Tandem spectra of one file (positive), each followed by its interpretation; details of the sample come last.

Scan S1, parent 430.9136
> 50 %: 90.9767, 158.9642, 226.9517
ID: Likely salt cluster ion: C6H6O12Na7+. tR 559 s.

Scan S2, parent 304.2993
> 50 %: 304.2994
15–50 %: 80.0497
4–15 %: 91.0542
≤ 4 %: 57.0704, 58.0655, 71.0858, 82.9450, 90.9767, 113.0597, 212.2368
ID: [M]+ of C21H38N; a weak lead is Benzododecinium, CCCCCCCCCCCC[N+](C)(C)Cc1ccccc1 or something close to it. tR 566 s.
Ranked candidates for C21H38N [M]+: Benzododecinium, CCCCCCCCCCCC[N+](C)(C)Cc1ccccc1: 54%; Cetylpyridinium, CCCCCCCCCCCCCCCC[n+]1ccccc1: 6%; none of these: 40%
Annotated peaks: 57.0704: C4H9+; 58.0655: C3H8N+; 71.0858: C5H11+; 80.0497: C5H6N+; 91.0542: C7H7+; 212.2368: C14H30N+; 304.2994: C21H38N+ (precursor)

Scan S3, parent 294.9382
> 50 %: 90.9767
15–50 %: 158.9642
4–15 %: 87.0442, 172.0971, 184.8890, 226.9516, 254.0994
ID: Likely inorganic or metal-containing ion. tR 558 s.

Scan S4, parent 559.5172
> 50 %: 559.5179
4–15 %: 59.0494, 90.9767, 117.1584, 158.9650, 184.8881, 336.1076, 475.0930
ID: Likely inorganic or metal-containing ion. This scan alone may not settle the call. tR 559 s.

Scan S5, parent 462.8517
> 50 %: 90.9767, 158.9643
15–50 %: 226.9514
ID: Likely salt cluster ion: C4H8O10Cl2Na6K+. tR 565 s.

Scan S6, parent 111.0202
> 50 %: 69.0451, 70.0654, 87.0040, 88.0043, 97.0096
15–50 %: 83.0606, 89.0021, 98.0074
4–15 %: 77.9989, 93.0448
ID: No annotation. tR 566 s.

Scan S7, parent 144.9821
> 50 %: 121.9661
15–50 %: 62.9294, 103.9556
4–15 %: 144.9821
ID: Likely inorganic or metal-containing ion. tR 562 s.

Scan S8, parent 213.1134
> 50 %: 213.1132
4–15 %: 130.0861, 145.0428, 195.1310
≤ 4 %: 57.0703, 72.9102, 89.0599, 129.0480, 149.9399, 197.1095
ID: Not annotated. tR 560 s.

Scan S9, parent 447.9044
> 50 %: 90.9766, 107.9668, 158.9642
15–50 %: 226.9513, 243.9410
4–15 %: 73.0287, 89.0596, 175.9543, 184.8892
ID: Likely inorganic or metal-containing ion. tR 562 s.

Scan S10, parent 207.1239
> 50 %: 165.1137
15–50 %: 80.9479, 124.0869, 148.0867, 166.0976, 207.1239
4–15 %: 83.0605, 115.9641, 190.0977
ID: Ion C10H15N4O+, likely [M+H]+ of C10H14N4O; structure open. tR 565 s.
Annotated peaks: 83.0605: C4H7N2+; 124.0869: C6H10N3+; 148.0867: C8H10N3+; 165.1137: C8H13N4+; 166.0976: C8H12N3O+; 190.0977: C10H12N3O+; 207.1239: C10H15N4O+ (precursor)

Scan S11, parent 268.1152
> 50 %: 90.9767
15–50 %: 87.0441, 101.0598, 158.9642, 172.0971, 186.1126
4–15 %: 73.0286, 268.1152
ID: Not annotated. tR 563 s.

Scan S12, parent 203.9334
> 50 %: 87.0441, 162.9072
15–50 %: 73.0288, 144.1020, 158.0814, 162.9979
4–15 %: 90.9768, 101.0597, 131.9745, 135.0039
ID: Unassigned. tR 557 s.

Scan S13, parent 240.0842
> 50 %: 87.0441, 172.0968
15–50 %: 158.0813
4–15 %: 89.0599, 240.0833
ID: Ion formula probably C9H15NNaO5+. Another ion of the same compound would help confirm this. tR 560 s.
Annotated peaks: 87.0441: C4H7O2+; 89.0599: C4H9O2+; 158.0813: C7H12NO3+; 172.0968: C8H14NO3+; 240.0833: C9H15NNaO5+ (precursor)

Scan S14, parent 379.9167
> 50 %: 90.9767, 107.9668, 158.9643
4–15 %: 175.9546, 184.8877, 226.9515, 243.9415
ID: Likely inorganic or metal-containing ion. tR 567 s.

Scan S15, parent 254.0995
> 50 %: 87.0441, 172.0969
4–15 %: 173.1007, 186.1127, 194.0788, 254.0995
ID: [M+Na]+ of C10H17NO5; best candidate, uncertain: 2-[acetyl(2-acetyloxyethyl)amino]ethyl acetate, CC(=O)OCCN(CCOC(C)=O)C(C)=O. tR 562 s.
Ranked candidates for C10H17NO5 [M+Na]+: 2-[acetyl(2-acetyloxyethyl)amino]ethyl acetate, CC(=O)OCCN(CCOC(C)=O)C(C)=O: 65%; none of these: 35%
Annotated peaks: 87.0441: C4H7O2+; 172.0969: C8H14NO3+; 186.1127: C9H16NO3+; 194.0788: C8H13NNaO3+; 254.0995: C10H17NNaO5+ (precursor)

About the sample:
Mass spectrometer: Q Exactive
Sample: run type: blank
Dataset: SEED - Fpr1
MassIVE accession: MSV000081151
